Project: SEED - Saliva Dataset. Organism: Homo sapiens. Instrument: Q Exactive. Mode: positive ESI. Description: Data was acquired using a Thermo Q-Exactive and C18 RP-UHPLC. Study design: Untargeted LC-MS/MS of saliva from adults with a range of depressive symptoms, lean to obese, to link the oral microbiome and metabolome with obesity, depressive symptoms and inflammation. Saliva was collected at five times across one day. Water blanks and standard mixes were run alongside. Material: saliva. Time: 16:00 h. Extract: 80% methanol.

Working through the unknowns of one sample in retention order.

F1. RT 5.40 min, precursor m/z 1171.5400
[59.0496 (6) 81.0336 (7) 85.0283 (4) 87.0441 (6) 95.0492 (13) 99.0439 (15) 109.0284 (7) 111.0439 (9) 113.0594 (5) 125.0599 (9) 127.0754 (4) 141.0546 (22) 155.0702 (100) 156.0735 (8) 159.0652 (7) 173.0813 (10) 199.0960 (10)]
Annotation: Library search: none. No confident formula. By mass alone: 155.0702 C8H11O3+, 141.0546 C7H9O3+, 99.0439 C5H7O2+.

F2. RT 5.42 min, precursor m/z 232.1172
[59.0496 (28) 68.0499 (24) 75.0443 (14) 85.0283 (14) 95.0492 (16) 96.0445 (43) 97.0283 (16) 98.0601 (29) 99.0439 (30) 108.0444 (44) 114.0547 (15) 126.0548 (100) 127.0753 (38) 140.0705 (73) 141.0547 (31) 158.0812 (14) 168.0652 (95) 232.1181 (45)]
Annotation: Fragment formulas: 168.0652 C8H10NO3+, 140.0705 C7H10NO2+, 126.0548 C6H8NO2+, 108.0444 C6H6NO+. Tentative composition C10H18NO5+. (p = 0.81)

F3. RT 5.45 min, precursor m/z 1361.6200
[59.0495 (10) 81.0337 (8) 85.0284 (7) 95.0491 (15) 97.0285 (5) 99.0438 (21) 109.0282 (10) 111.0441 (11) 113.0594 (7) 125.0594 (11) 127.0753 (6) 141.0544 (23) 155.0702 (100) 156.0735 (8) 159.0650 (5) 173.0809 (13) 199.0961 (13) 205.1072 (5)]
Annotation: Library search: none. No confident formula. By mass alone: 155.0702 C8H11O3+, 141.0544 C7H9O3+, 99.0438 C5H7O2+.

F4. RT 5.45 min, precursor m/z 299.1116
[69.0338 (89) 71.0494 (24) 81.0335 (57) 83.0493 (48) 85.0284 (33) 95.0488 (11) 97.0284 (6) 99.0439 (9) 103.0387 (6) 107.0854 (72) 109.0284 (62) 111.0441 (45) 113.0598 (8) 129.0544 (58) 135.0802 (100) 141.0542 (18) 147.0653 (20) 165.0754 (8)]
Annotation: Tentative composition C14H19O7+. This ion alone may not settle the call. (p = 0.63)

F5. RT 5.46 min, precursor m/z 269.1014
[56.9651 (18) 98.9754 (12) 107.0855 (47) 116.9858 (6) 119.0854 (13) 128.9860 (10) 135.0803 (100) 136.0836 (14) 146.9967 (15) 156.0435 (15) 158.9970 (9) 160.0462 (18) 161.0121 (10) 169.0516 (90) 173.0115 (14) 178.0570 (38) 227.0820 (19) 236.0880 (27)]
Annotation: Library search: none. No confident formula. By mass alone: 135.0803 C9H11O+, 119.0854 C9H11+, 107.0855 C8H11+.

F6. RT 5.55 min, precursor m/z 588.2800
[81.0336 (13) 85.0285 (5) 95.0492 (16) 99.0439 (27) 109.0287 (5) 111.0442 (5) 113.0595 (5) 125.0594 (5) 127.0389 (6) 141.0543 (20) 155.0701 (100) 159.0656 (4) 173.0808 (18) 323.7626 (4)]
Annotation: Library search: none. Ranked ion formulas (unconfirmed): C31H42NO10+ (91% of fragment height). Top candidate: [M+NH4]+ of C31H38O10. Under C31H42NO10+: fragment formulas: 173.0808 C8H13O4+, 155.0701 C8H11O3+, 141.0543 C7H9O3+, 99.0439 C5H7O2+.

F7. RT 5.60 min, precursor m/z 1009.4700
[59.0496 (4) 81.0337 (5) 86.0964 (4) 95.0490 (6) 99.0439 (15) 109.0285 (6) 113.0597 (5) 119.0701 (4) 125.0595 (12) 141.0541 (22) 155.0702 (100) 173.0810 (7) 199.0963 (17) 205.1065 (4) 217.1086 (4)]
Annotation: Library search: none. No confident formula. By mass alone: 155.0702 C8H11O3+, 141.0541 C7H9O3+, 99.0439 C5H7O2+.

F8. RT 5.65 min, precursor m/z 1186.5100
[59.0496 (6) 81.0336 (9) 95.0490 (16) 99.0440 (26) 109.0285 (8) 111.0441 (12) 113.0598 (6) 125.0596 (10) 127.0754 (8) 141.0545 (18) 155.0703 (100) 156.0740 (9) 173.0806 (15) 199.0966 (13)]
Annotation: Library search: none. No confident formula. By mass alone: 155.0703 C8H11O3+, 141.0545 C7H9O3+, 99.0440 C5H7O2+.

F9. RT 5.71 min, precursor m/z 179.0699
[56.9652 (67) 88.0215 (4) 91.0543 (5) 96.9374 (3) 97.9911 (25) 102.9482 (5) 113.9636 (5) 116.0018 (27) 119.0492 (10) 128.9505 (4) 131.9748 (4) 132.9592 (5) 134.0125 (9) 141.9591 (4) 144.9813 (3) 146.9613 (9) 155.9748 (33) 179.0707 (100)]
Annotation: Tentative composition C10H11O3+. A better scan would help confirm this. Much of the strong signal is not assigned to this ion.

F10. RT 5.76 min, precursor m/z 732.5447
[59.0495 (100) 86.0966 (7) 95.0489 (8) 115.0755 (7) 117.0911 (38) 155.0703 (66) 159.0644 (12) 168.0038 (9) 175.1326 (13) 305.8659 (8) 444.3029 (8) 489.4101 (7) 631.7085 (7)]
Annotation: Tentatively PPG (12), CC(O)COC(C)COC(C)COC(C)COC(C)COC(C)COC(C)COC(C)COC(C)COC(C)COC(C)COC(C)CO (C36H74O13, [M+NH4]+). (p = 0.50).
Structure candidates for C36H74O13 [M+NH4]+, most likely first: 0.50 PPG (12), CC(O)COC(C)COC(C)COC(C)COC(C)COC(C)COC(C)COC(C)COC(C)COC(C)COC(C)COC(C)CO; 0.50 none of these

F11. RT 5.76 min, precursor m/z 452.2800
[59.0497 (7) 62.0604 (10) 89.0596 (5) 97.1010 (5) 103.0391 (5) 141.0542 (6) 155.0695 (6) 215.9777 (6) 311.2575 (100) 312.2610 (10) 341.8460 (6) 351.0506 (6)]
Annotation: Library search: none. Ranked ion formulas (unconfirmed): C28H38NO4+ (59% of fragment height). By mass alone: 141.0542 C7H9O3+, 103.0391 C4H7O3+, 62.0604 C2H8NO+.

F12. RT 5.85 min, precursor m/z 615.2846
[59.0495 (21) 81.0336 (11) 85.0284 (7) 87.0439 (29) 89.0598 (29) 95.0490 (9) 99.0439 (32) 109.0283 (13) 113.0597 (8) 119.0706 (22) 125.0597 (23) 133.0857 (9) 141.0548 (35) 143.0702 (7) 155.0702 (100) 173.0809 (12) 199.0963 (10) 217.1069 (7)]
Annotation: Tentative composition C26H47O16+. This ion alone may not settle the call. (p = 0.61)

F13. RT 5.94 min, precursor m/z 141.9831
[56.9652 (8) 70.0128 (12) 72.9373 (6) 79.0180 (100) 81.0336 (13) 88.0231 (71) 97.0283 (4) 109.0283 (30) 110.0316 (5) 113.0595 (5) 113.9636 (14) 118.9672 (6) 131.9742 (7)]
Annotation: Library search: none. No confident formula. By mass alone: 79.0180 C5H3O+.

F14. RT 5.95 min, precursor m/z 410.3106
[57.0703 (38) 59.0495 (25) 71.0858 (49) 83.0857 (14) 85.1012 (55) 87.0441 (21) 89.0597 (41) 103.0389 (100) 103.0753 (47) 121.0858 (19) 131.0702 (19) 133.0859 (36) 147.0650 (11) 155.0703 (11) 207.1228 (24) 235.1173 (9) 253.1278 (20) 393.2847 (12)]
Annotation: Assigned ions: 103.0753 C5H11O2+, 103.0389 C4H7O3+, 89.0597 C4H9O2+, 85.1012 C6H13+, 71.0858 C5H11+, 57.0703 C4H9+. Likely 2-[2-[2-[2-(2-decoxyethoxy)ethoxy]ethoxy]ethoxy]acetic acid, CCCCCCCCCCOCCOCCOCCOCCOCC(=O)O or a close isomer (C20H40O7, [M+NH4]+). Likely class: Carboxylic acids and derivatives. (p = 0.71).
Structure candidates for C20H40O7 [M+NH4]+, most likely first: 0.71 2-[2-[2-[2-(2-decoxyethoxy)ethoxy]ethoxy]ethoxy]acetic acid, CCCCCCCCCCOCCOCCOCCOCCOCC(=O)O; 0.29 none of these

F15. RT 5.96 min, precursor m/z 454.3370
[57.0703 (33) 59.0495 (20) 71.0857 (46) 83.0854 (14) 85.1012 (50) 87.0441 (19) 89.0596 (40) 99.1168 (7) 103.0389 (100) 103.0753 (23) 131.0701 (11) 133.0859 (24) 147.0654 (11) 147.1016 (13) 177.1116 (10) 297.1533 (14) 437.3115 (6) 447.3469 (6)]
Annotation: Peaks explained: 103.0389 C4H7O3+, 85.1012 C6H13+. Tentatively CCCCCCCCCCOCCOCCOCCOCCOCCOCC(=O)O or a related isomer (C22H44O8, [M+NH4]+). Likely class: Carboxylic acids and derivatives. (p = 0.56).
Structure candidates for C22H44O8 [M+NH4]+, most likely first: 0.56 CCCCCCCCCCOCCOCCOCCOCCOCCOCC(=O)O; 0.44 none of these

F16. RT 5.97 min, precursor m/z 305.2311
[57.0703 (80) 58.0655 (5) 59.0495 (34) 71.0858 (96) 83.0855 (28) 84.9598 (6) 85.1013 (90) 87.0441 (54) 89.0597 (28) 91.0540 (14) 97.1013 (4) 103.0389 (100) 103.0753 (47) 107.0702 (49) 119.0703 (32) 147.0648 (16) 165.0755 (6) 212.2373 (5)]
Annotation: Main product ions: 103.0389 C4H7O3+, 85.1013 C6H13+, 71.0858 C5H11+, 57.0703 C4H9+. Tentative composition C16H33O5+. (p = 0.62).
Structure candidates for C16H32O5 [M+H]+, most likely first: 0.15 2-[2-(2-decoxyethoxy)ethoxy]acetic acid, CCCCCCCCCCOCCOCCOCC(=O)O (in silico); 0.85 none of these

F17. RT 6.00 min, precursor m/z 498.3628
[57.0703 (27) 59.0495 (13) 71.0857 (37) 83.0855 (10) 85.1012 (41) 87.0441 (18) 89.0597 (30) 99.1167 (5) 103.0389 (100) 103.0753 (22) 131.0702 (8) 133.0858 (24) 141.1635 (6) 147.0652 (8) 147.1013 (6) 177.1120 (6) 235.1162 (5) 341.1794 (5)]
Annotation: Likely CCCCCCCCCCOCCOCCOCCOCCOCCOCCOCC(=O)O or a close isomer (C24H48O9, [M+NH4]+). Likely class: Carboxylic acids and derivatives. (p = 0.71).
Structure candidates for C24H48O9 [M+NH4]+, most likely first: 0.71 CCCCCCCCCCOCCOCCOCCOCCOCCOCCOCC(=O)O; 0.29 none of these

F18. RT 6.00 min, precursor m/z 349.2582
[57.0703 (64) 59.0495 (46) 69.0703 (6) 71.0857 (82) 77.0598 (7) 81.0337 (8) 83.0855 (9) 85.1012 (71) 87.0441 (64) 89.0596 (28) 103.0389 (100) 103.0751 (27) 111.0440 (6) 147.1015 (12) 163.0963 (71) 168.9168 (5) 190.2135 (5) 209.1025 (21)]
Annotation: Probably not a sample metabolite as such: magnesium adduct ion, MgC18H35N3O2+. (p = 0.54)

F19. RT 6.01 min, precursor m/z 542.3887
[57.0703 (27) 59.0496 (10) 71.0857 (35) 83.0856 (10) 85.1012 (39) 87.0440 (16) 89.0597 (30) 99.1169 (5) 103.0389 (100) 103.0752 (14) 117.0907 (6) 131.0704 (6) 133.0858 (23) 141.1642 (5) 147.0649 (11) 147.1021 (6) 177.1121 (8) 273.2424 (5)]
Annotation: Main product ions: 103.0389 C4H7O3+, 89.0597 C4H9O2+, 85.1012 C6H13+, 71.0857 C5H11+. Tentatively CCCCCCCCCCOCCOCCOCCOCCOCCOCCOCCOCC(=O)O or a related isomer (C26H52O10, [M+NH4]+). Likely class: Carboxylic acids and derivatives. (p = 0.69).
Structure candidates for C26H52O10 [M+NH4]+, most likely first: 0.69 CCCCCCCCCCOCCOCCOCCOCCOCCOCCOCCOCC(=O)O; 0.31 none of these

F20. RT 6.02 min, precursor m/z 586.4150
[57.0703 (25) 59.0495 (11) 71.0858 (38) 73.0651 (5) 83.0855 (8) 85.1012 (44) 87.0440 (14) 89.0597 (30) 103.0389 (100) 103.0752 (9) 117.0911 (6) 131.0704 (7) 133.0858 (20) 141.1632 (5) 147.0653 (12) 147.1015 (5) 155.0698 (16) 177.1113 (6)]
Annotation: Fragments: 103.0389 C4H7O3+, 89.0597 C4H9O2+, 85.1012 C6H13+, 71.0858 C5H11+. Tentatively CCCCCCCCCCOCCOCCOCCOCCOCCOCCOCCOCCOCC(=O)O or a related isomer (C28H56O11, [M+NH4]+). (p = 0.69).
Structure candidates for C28H56O11 [M+NH4]+, most likely first: 0.69 CCCCCCCCCCOCCOCCOCCOCCOCCOCCOCCOCCOCC(=O)O; 0.31 none of these

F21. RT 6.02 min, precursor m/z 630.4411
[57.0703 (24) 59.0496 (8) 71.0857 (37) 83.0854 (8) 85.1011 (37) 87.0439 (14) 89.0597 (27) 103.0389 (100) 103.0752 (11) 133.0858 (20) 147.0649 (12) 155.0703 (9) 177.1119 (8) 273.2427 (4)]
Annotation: Fragment formulas: 103.0389 C4H7O3+, 71.0857 C5H11+. Tentatively CCCCCCCCCCOCCOCCOCCOCCOCCOCCOCCOCCOCCOCC(=O)O or a related isomer (C30H60O12, [M+NH4]+). Likely class: Carboxylic acids and derivatives. (p = 0.70).
Structure candidates for C30H60O12 [M+NH4]+, most likely first: 0.70 CCCCCCCCCCOCCOCCOCCOCCOCCOCCOCCOCCOCCOCC(=O)O; 0.30 none of these

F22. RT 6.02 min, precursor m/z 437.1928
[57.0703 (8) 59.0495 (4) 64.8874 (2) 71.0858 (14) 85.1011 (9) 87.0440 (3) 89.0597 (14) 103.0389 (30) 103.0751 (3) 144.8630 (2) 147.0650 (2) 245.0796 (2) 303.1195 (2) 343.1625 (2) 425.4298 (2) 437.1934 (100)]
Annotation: Tentative composition C24H30NaO6+. A better scan would help confirm this. (p = 0.79).
Structure candidates for C24H30O6 [M+Na]+, most likely first: 0.10 Dimethyldibenzylidene sorbitol, Cc1ccc(C2OC3COC(c4ccc(C)c(C)c4)OC3C(C(O)CO)O2)cc1C; 0.04 CCc1ccc(C2OC3COC(c4ccc(CC)cc4)OC3C(C(O)CO)O2)cc1; 0.86 none of these

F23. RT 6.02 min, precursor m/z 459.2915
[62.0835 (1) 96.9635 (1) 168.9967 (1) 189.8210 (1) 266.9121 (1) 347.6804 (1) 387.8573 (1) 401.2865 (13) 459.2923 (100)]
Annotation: Tentative composition C22H44NaO8+. A better scan would help confirm this. (p = 0.74)

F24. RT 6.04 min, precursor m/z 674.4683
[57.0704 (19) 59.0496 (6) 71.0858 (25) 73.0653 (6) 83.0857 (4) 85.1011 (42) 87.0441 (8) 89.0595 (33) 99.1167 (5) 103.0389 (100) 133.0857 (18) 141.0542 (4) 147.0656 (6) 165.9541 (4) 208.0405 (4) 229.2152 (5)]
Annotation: Fragment formulas: 103.0389 C4H7O3+, 85.1011 C6H13+. Tentatively CCCCCCCCCCOCCOCCOCCOCCOCCOCCOCCOCCOCCOCCOCC(=O)O or a related isomer (C32H64O13, [M+NH4]+). (p = 0.63).
Structure candidates for C32H64O13 [M+NH4]+, most likely first: 0.63 CCCCCCCCCCOCCOCCOCCOCCOCCOCCOCCOCCOCCOCCOCC(=O)O; 0.37 none of these

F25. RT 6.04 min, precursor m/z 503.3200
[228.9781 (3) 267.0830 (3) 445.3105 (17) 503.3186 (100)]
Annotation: Tentative composition C24H48NaO9+. This ion alone may not settle the call.
